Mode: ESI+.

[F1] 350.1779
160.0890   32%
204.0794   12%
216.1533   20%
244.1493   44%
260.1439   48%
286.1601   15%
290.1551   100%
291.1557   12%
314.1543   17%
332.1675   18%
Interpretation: Precursor loses H2O to 332.1675, C2H4O2 to 290.1551, CH2O2 + H2O to 286.1601. Candidate ion formulas, none certain: C19H28NO3S+ (score 0.57, explains 83%). Top candidate: [M+H]+ of C19H27NO3S. Assuming C19H28NO3S+: fragment formulas: 332.1675 C19H26NO2S+, 290.1551 C17H24NOS+, 260.1439 C19H18N+. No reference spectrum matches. RT = 4.5 min

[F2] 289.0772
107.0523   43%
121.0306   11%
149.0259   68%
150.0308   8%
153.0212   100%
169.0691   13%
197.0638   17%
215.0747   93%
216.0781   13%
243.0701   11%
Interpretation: Precursor loses CH2O2 to 243.0701. Candidate ion formulas, none certain: C11H18N2O3PS+ (score 0.15, explains 94%). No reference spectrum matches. RT = 4.5 min

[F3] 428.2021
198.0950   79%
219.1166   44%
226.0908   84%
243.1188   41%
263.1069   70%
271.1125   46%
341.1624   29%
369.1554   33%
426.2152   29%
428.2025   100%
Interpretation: Formula: undetermined. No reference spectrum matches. RT = 4.6 min

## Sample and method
Sample origin: Solanum tuberosum
Mass spectrometer: maXis Impact
Preparation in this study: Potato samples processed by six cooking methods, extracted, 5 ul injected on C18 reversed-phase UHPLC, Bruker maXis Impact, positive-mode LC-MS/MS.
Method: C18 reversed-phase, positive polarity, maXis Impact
Strain: All Red
Flesh color: Red
Treatment: Chips
Material: potato tuber
Project: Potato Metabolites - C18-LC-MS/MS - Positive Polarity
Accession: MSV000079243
